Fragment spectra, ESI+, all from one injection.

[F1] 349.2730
67.054 106 = C5H7+ / 69.070 169 = C5H9+ / 81.070 96 = C6H9+ / 83.086 158 = C6H11+ / 85.100 93
95.061 211 / 97.101 115 = C7H13+ / 107.087 126 = C8H11+ / 109.102 114 = C8H13+ / 121.101 160 = C9H13+
128.083 182 / 195.102 290 = C11H15O3+ (loss of C11H22) / 211.119 674 / 212.121 107 / 223.134 577
223.170 157 = C14H23O2+ (loss of C8H14O) / 224.138 117 / 251.164 102 = C15H23O3+ (loss of C7H14) / 265.181 211 = C16H25O3+ (loss of C6H12) / 293.211 226 = C18H29O3+ (loss of C4H8)
307.228 97 = C19H31O3+ (loss of C3H6) / 349.274 999 = precursor
Ion C22H37O3+, likely [M+H]+ of C22H36O3; structure open. (p = 0.70). RT 1736 s.

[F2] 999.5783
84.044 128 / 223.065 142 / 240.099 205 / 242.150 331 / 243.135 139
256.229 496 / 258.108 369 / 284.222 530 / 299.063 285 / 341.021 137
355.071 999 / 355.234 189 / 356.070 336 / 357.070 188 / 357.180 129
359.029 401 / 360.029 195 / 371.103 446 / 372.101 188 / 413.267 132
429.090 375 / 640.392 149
By mass alone: 84.044 C4H6NO+. No formula scored well. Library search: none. RT 1912 s.

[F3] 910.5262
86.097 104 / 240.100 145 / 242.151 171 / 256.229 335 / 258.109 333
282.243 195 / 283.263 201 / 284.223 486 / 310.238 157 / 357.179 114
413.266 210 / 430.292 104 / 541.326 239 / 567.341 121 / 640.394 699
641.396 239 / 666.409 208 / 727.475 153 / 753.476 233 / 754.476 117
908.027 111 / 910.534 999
By mass alone: 86.097 C5H12N+. No formula scored well. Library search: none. RT 1802 s.

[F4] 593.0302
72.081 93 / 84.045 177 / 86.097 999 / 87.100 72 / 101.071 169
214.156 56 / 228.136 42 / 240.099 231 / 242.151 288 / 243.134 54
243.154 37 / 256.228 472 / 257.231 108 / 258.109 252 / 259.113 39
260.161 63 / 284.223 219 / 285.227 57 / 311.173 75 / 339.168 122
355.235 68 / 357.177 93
By mass alone: 101.071 C4H9N2O+, 86.097 C5H12N+, 84.045 C4H6NO+, 72.081 C4H10N+. No formula scored well. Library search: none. RT 1792 s.

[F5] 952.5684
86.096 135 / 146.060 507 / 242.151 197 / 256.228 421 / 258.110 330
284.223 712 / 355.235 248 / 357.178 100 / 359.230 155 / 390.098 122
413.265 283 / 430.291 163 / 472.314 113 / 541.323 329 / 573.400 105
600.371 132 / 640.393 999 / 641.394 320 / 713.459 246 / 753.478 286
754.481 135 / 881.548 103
By mass alone: 86.096 C5H12N+. No formula scored well. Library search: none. RT 1746 s.

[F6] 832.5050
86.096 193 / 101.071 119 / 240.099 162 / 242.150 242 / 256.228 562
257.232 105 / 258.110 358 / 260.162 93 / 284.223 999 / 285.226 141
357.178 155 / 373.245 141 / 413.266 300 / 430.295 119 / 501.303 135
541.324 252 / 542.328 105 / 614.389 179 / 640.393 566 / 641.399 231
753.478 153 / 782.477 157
By mass alone: 101.071 C4H9N2O+, 86.096 C5H12N+. No formula scored well. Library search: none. RT 1734 s.

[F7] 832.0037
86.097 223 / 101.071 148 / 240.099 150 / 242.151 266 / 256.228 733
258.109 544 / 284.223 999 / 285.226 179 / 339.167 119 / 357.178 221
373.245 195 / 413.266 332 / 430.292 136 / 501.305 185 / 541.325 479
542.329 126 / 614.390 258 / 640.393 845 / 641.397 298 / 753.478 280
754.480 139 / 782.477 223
By mass alone: 101.071 C4H9N2O+, 86.097 C5H12N+. No formula scored well. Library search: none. RT 1738 s.

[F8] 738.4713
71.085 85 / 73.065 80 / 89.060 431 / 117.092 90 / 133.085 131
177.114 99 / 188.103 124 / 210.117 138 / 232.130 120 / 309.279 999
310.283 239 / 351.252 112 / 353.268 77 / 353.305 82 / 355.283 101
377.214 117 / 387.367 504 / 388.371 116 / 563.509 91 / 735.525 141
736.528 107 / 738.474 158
By mass alone: 117.092 C6H13O2+, 89.060 C4H9O2+, 73.065 C4H9O+. No formula scored well. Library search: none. RT 1876 s.

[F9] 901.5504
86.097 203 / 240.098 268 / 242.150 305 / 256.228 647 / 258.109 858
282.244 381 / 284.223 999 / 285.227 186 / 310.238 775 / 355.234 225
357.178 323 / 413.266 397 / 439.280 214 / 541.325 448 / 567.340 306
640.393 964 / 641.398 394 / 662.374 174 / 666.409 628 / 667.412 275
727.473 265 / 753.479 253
By mass alone: 86.097 C5H12N+. No formula scored well. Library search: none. RT 1793 s.

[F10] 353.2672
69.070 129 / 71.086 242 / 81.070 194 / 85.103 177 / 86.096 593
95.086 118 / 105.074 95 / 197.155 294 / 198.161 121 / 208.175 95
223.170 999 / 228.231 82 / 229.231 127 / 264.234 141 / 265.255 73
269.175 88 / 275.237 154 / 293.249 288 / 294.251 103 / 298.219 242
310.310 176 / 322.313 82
By mass alone: 86.096 C5H12N+, 81.070 C6H9+, 71.086 C5H11+, 69.070 C5H9+. No formula scored well. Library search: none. RT 1909 s.

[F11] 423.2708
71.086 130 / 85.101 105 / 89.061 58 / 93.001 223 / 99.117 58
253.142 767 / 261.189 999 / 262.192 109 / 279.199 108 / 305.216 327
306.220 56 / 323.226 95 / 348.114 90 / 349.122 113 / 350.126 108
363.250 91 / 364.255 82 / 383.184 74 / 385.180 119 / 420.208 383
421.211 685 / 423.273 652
By mass alone: 99.117 C7H15+, 85.101 C6H13+, 71.086 C5H11+. No formula scored well. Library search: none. RT 1742 s.

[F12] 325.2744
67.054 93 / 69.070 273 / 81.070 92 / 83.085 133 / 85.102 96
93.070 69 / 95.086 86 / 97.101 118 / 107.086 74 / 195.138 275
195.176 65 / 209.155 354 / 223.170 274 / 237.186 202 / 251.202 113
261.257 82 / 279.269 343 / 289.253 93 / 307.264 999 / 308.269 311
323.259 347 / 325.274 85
Neutral losses: H2O to 307.264. By mass alone: 107.086 C8H11+, 97.101 C7H13+, 95.086 C7H11+, 93.070 C7H9+, 85.102 C6H13+, 83.085 C6H11+, 81.070 C6H9+, 69.070 C5H9+, 67.054 C5H7+. No formula scored well. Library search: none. RT 1728 s.

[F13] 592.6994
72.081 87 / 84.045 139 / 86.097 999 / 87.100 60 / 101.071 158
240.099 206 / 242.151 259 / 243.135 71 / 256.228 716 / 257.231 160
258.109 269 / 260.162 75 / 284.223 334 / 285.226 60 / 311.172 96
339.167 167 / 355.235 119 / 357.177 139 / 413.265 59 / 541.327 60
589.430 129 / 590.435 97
By mass alone: 101.071 C4H9N2O+, 86.097 C5H12N+, 84.045 C4H6NO+, 72.081 C4H10N+. No formula scored well. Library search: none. RT 1798 s.

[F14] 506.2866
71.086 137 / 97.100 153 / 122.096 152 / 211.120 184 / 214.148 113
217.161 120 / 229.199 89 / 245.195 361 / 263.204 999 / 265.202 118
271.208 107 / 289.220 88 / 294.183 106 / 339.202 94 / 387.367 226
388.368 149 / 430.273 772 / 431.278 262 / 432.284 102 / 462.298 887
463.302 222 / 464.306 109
Neutral losses: CO2 to 462.298. By mass alone: 122.096 C8H12N+, 71.086 C5H11+. No formula scored well. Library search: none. RT 1861 s.

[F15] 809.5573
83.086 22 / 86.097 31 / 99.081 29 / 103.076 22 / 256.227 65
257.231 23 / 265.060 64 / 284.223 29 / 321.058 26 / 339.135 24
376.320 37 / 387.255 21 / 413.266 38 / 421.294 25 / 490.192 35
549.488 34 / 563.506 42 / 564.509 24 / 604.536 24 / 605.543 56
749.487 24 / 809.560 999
By mass alone: 103.076 C5H11O2+, 99.081 C6H11O+, 86.097 C5H12N+, 83.086 C6H11+. No formula scored well. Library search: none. RT 1756 s.

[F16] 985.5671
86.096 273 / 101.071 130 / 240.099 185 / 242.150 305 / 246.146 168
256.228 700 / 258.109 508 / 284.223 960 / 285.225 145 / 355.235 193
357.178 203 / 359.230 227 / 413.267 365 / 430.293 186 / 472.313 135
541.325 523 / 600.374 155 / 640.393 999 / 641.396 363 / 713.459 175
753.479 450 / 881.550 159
By mass alone: 101.071 C4H9N2O+, 86.096 C5H12N+. No formula scored well. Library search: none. RT 1747 s.

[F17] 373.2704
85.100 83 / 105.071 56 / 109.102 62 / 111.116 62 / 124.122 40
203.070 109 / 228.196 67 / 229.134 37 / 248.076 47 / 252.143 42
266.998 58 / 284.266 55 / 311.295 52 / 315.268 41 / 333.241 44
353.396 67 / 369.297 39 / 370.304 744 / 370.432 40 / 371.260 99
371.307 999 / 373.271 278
By mass alone: 111.116 C8H15+, 109.102 C8H13+. No formula scored well. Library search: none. RT 1827 s.

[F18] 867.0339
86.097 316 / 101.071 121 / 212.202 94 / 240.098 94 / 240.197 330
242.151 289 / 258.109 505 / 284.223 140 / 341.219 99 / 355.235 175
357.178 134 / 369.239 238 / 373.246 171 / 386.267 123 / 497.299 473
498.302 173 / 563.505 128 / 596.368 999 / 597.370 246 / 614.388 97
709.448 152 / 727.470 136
By mass alone: 101.071 C4H9N2O+, 86.097 C5H12N+. No formula scored well. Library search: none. RT 1726 s.

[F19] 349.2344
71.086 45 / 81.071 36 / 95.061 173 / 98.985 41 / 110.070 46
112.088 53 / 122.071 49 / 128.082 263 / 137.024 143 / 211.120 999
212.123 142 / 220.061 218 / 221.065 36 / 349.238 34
By mass alone: 128.082 C5H10N3O+, 112.088 C5H10N3+, 95.061 C5H7N2+. No formula scored well. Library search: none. RT 1887 s.

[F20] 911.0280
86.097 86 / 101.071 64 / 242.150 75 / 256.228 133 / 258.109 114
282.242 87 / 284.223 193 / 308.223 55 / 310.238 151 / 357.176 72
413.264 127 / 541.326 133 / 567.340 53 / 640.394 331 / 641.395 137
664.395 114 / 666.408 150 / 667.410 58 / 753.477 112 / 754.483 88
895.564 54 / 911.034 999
By mass alone: 101.071 C4H9N2O+, 86.097 C5H12N+. No formula scored well. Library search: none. RT 1808 s.

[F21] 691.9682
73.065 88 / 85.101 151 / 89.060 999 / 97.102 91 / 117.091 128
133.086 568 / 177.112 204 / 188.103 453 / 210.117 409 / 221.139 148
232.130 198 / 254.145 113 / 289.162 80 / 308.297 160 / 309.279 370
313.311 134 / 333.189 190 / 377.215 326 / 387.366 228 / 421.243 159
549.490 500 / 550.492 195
By mass alone: 133.086 C6H13O3+, 117.091 C6H13O2+, 97.102 C7H13+, 89.060 C4H9O2+, 85.101 C6H13+, 73.065 C4H9O+. No formula scored well. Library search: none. RT 1887 s.

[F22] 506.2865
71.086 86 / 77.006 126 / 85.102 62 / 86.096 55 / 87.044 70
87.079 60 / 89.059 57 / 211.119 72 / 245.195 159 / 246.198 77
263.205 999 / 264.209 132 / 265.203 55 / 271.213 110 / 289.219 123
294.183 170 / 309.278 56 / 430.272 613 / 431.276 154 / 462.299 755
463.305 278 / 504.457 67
Neutral losses: CO2 to 462.299. By mass alone: 87.044 C4H7O2+, 86.096 C5H12N+, 85.102 C6H13+, 71.086 C5H11+. No formula scored well. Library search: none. RT 1841 s.

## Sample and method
Organism: Pseudomonas putida
Acquired on: maXis
Preparation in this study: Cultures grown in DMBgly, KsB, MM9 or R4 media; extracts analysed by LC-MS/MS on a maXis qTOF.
Strain: BW11M1
Medium: DMBgly
Project: Dataset Creation from GNPS Molcular Networking - Pseudomonas, streptomycetes, and Nocardia spp.
